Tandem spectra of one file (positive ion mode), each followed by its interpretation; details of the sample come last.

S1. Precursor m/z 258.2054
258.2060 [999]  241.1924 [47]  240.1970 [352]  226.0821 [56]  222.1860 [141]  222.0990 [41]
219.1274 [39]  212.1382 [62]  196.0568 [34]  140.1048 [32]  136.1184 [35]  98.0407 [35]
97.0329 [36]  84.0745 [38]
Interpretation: Best ion formula, uncertain: C14H28NO3+. This scan alone may not settle the call. tR 2.3 min.

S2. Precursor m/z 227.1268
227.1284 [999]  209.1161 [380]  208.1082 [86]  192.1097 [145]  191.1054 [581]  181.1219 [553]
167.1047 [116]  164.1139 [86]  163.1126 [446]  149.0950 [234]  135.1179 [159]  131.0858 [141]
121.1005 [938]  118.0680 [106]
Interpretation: Ion C12H19O4+, likely [M+H]+ of C12H18O4; structure open. Estimated probability 0.88. tR 2.3 min.
Peaks:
- 121.1005 C9H13+
- 131.0858 C10H11+
- 149.0950 C10H13O+
- 167.1047 C10H15O2+
- 181.1219 C11H17O2+
- 191.1054 C12H15O2+
- 209.1161 C12H17O3+
- 227.1284 C12H19O4+ precursor
Structure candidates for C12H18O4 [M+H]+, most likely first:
- O=C(O)CC1CCC2C(CC(=O)O)CCC12, p=0.12
- 2-[3-(carboxymethyl)-2-bicyclo[2.2.2]octanyl]acetic acid, O=C(O)CC1C2CCC(CC2)C1CC(=O)O, p=0.06
- other, p=0.82

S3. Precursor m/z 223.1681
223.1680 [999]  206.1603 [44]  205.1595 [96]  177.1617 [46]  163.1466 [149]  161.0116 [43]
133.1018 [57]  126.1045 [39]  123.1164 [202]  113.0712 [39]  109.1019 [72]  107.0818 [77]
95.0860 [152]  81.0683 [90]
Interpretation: Precursor loses CH2O2 to 177.1617, C2H4O2 to 163.1466. Small ions: 123.1164 C9H15+, 95.0860 C7H11+. tR 2.3 min.

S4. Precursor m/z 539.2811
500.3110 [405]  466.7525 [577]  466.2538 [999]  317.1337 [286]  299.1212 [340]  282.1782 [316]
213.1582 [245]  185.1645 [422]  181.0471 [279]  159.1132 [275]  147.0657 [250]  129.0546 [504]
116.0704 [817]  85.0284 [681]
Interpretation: Small ions: 129.0546 C6H9O3+, 116.0704 C5H10NO2+, 85.0284 C4H5O2+. tR 2.5 min.

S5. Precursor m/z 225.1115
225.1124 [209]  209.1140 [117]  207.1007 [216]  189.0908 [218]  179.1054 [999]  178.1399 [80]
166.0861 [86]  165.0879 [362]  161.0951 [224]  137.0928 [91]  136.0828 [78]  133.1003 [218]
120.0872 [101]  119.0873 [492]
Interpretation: Composition C12H17O4+; not identified further. This scan alone may not settle the call. Estimated probability 0.98. tR 2.4 min.
Peaks:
- 133.1003 C10H13+
- 161.0951 C11H13O+
- 179.1054 C11H15O2+
- 189.0908 C12H13O2+
- 207.1007 C12H15O3+
- 225.1124 C12H17O4+ precursor

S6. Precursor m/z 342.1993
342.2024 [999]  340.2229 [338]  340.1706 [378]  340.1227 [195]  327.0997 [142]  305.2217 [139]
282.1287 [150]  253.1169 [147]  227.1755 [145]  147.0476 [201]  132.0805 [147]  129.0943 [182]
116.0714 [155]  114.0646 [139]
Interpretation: Small ions: 132.0805 C9H10N+, 114.0646 C4H8N3O+. tR 2.4 min.

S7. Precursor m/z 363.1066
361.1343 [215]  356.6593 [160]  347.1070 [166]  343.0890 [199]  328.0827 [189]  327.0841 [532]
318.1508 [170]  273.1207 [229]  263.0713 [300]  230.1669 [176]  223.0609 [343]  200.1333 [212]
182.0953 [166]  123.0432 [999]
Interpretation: Best ion formula, uncertain: C18H19O8+. tR 2.5 min.

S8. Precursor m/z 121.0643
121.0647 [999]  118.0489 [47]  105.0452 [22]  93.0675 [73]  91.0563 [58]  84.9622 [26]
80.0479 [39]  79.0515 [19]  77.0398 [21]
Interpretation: Composition C8H9O+; not identified further. tR 2.3 min.

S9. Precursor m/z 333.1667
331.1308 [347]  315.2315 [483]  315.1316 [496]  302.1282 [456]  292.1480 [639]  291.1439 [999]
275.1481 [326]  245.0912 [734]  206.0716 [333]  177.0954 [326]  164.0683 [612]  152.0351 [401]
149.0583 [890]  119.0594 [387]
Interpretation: Ranked ion formulas (unconfirmed): C15H21N6O3+ (63% of fragment height). Small ions: 119.0594 C7H7N2+. tR 2.5 min.

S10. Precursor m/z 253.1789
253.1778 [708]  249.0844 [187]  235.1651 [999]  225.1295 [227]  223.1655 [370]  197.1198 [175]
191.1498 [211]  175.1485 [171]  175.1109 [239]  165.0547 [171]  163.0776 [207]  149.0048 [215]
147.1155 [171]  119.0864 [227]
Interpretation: Composition C15H25O3+; not identified further. tR 2.3 min.

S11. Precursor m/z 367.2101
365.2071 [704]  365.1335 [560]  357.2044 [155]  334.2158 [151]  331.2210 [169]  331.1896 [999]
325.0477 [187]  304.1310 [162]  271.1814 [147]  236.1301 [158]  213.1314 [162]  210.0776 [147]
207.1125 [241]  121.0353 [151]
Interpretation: Best ion formula, uncertain: C20H31O6+. Much of the strong signal is not assigned to this ion. tR 2.4 min.

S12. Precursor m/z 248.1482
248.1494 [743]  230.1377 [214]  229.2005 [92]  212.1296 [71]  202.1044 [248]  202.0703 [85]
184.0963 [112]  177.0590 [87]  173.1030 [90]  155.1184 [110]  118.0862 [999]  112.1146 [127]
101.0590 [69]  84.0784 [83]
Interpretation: Ion C11H22NO5+, likely [M+H]+ of C11H21NO5; structure open. Estimated probability 0.80. tR 2.3 min.
Peaks:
- 101.0590 C5H9O2+
- 118.0862 C5H12NO2+
- 184.0963 C9H14NO3+
- 230.1377 C11H20NO4+
- 248.1494 C11H22NO5+ precursor

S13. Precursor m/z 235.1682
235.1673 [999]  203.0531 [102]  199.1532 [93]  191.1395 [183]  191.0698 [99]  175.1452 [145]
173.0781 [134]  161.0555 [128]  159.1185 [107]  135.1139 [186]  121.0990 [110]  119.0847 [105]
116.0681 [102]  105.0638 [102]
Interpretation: Best ion formula, uncertain: C15H23O2+. Much of the strong signal is not assigned to this ion. tR 2.3 min.

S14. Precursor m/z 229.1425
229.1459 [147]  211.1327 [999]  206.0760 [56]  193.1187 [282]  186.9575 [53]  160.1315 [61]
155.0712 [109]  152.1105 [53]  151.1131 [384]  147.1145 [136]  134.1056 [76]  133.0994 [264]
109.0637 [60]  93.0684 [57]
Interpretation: Best ion formula, uncertain: C12H21O4+. This scan alone may not settle the call. tR 2.4 min.

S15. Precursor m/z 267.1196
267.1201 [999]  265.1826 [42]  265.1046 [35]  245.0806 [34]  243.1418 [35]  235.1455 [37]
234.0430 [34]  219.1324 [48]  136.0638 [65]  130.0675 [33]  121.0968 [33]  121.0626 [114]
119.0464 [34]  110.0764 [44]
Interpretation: Composition C12H20NaO5+; not identified further. Another ion of the same compound would help confirm this. tR 2.3 min.

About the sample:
Species: Mus musculus
MS platform: Bruker impact HD (Q-TOF)
Preparation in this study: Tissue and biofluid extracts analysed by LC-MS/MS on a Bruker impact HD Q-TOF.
Time: embryonic day 17.5
Treatment: saline (vehicle control)
Material: feces
Dataset: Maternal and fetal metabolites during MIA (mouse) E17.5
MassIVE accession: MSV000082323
